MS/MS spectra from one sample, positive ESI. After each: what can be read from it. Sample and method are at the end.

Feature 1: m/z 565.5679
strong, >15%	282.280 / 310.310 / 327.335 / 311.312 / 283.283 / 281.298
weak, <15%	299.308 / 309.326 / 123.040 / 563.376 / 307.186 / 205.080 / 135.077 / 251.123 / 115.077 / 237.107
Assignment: The ion is C36H73N2O2+. A better scan would help confirm this. Eluted at 10.8 min.

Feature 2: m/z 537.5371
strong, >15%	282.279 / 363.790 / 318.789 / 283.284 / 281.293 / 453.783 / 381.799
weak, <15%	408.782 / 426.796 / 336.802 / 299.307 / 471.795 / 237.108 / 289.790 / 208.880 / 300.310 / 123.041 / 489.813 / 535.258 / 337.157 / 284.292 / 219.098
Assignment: [M+H]+ of C34H68N2O2; a weak lead is N-[2-(hexadecanoylamino)ethyl]hexadecanamide, CCCCCCCCCCCCCCCC(=O)NCCNC(=O)CCCCCCCCCCCCCCC or something close to it. Eluted at 10.9 min.

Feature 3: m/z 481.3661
strong, >15%	481.366 [precursor] / 163.148 [C12H19+] / 203.180 / 423.362 [C30H47O+ (loss of H3NaO2)] / 165.090 [C10H13O2+] / 175.148 [C13H19+] / 441.374 / 95.086 [C7H11+] / 215.178 [C16H23+] / 221.192 / 133.101 [C10H13+] / 121.101 [C9H13+] / 177.164 / 229.195 [C17H25+] / 149.132 [C11H17+] / 161.131 / 147.117 / 424.364 [C28H49NaO+•] / 135.117 [C10H15+] / 189.163 [C14H21+]
weak, <15%	247.208 / 107.084
Assignment: C30H50NaO3+; most likely C30H50O3 as [M+Na]+. No structure assigned. Confidence 0.85. Eluted at 7.6 min.

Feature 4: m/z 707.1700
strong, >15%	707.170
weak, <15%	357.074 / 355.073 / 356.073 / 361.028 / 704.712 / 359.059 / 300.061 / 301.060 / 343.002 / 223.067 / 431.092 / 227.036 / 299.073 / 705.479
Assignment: Reads as siloxane background ion. A better scan would help confirm this. Confidence 0.93. Eluted at 9.7 min.

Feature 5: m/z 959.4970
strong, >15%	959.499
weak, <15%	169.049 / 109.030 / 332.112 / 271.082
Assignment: The ion is C49H76NaO17+. This ion alone may not settle the call. Eluted at 6.9 min.

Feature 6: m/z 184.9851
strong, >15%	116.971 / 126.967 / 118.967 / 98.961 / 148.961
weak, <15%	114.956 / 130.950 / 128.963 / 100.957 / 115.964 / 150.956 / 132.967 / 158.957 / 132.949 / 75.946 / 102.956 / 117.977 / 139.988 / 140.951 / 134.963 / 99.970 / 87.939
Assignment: Reads as inorganic or metal-containing ion. Confidence 0.80. Eluted at 12.3 min.

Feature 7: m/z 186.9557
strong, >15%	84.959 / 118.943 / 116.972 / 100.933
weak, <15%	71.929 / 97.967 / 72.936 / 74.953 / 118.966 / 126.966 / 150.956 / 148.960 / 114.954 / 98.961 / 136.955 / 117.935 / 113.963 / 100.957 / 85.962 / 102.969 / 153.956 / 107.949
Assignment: Reads as inorganic or metal-containing ion. Confidence 0.80. Eluted at 12.5 min.

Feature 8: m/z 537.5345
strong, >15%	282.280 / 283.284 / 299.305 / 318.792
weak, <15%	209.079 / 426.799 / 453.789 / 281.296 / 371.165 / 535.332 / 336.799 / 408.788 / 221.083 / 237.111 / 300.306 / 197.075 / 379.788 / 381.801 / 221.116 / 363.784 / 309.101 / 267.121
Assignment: The ion is C34H69N2O2+. Eluted at 10.3 min.

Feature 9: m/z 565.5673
strong, >15%	282.280 [C18H36NO+] / 310.311 [C20H40NO+] / 311.313 / 283.283 / 281.295 [C18H37N2+] / 299.305 [C18H39N2O+] / 327.337 [C20H43N2O+]
weak, <15%	309.327 / 565.566 [precursor] / 328.337 / 300.310 / 312.317
Assignment: Likely N-[2-(hexadecanoylamino)ethyl]octadecanamide, CCCCCCCCCCCCCCCCCC(=O)NCCNC(=O)CCCCCCCCCCCCCCC or a close isomer (C36H72N2O2, [M+H]+). Confidence 0.73. Eluted at 10.2 min.
Ranked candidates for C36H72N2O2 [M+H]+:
- N-[2-(hexadecanoylamino)ethyl]octadecanamide, CCCCCCCCCCCCCCCCCC(=O)NCCNC(=O)CCCCCCCCCCCCCCC: 0.73
- other: 0.27

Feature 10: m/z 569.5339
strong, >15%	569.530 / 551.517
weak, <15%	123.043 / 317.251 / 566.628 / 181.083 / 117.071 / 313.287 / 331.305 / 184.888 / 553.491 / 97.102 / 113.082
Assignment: Reads as inorganic or metal-containing ion. A better scan would help confirm this. Confidence 0.77. Eluted at 8.6 min.

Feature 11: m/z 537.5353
strong, >15%	282.279 [C18H36NO+] / 281.295 [C18H37N2+] / 283.283 / 299.306 [C18H39N2O+]
weak, <15%	300.309 / 537.537 [precursor] / 284.284
Assignment: [M+H]+ of C34H68N2O2; a weak lead is N-[2-(hexadecanoylamino)ethyl]hexadecanamide, CCCCCCCCCCCCCCCC(=O)NCCNC(=O)CCCCCCCCCCCCCCC or something close to it. Confidence 0.68. Eluted at 11.7 min.
Ranked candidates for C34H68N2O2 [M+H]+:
- N-[2-(hexadecanoylamino)ethyl]hexadecanamide, CCCCCCCCCCCCCCCC(=O)NCCNC(=O)CCCCCCCCCCCCCCC: 0.68
- other: 0.32

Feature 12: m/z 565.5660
strong, >15%	310.310 [C20H40NO+] / 282.279 [C18H36NO+] / 327.337 [C20H43N2O+] / 283.282 / 299.305 [C18H39N2O+] / 311.313 / 281.295 [C18H37N2+] / 309.325 [C20H41N2+]
weak, <15%	565.568 [precursor] / 300.309 / 328.340 / 312.323
Assignment: Likely N-[2-(hexadecanoylamino)ethyl]octadecanamide, CCCCCCCCCCCCCCCCCC(=O)NCCNC(=O)CCCCCCCCCCCCCCC or a close isomer (C36H72N2O2, [M+H]+). Confidence 0.73. Eluted at 10.2 min.
Ranked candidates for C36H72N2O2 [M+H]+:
- N-[2-(hexadecanoylamino)ethyl]octadecanamide, CCCCCCCCCCCCCCCCCC(=O)NCCNC(=O)CCCCCCCCCCCCCCC: 0.73
- other: 0.27

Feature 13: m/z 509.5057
strong, >15%	254.247 [C16H32NO+] / 282.278 [C18H36NO+] / 283.281 / 226.215 [C14H28NO+] / 310.311 [C20H40NO+] / 255.249 / 299.307 / 253.265
weak, <15%	281.298 / 271.274 [C16H35N2O+] / 507.328 / 300.311 / 426.799 / 272.278 / 123.040 / 227.216 / 507.293 / 507.239 / 243.244 / 209.076 / 207.098 / 311.312
Assignment: C32H65N2O2+; most likely C32H64N2O2 as [M+H]+. No structure assigned. A better scan would help confirm this. Confidence 0.78. Eluted at 10.8 min.
Ranked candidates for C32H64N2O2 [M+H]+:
- N-[2-(tetradecanoylamino)ethyl]hexadecanamide, CCCCCCCCCCCCCCCC(=O)NCCNC(=O)CCCCCCCCCCCCC: 0.47
- other: 0.53

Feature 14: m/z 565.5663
strong, >15%	282.279 [C18H36NO+] / 310.310 [C20H40NO+] / 299.307 / 311.314 / 327.337 [C20H43N2O+] / 283.284 / 281.295 [C18H37N2+]
weak, <15%	309.325 [C20H41N2+] / 565.567 [precursor] / 563.373 / 300.308 / 328.341 / 284.282 / 80.948 / 231.096 / 197.079 / 184.889 / 312.324 / 121.063 / 123.117
Assignment: Likely N-[2-(hexadecanoylamino)ethyl]octadecanamide, CCCCCCCCCCCCCCCCCC(=O)NCCNC(=O)CCCCCCCCCCCCCCC or a close isomer (C36H72N2O2, [M+H]+). Class: Fatty Acyls. Confidence 0.73. Eluted at 10.2 min.
Ranked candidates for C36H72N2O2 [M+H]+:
- N-[2-(hexadecanoylamino)ethyl]octadecanamide, CCCCCCCCCCCCCCCCCC(=O)NCCNC(=O)CCCCCCCCCCCCCCC: 0.73
- other: 0.27

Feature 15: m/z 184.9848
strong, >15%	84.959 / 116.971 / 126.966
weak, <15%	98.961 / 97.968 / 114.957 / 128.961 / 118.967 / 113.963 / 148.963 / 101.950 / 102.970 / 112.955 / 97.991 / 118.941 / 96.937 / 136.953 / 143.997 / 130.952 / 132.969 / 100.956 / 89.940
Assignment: Reads as inorganic or metal-containing ion. Confidence 0.80. Eluted at 12.3 min.

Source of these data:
Source: Acinonyx jubatus
Acquired on: maXis
Method: C18 positive ESI maXis
Treatment: diet change to new meat diet
Health: healthy
Material: feces
Time: Pre-transition
Data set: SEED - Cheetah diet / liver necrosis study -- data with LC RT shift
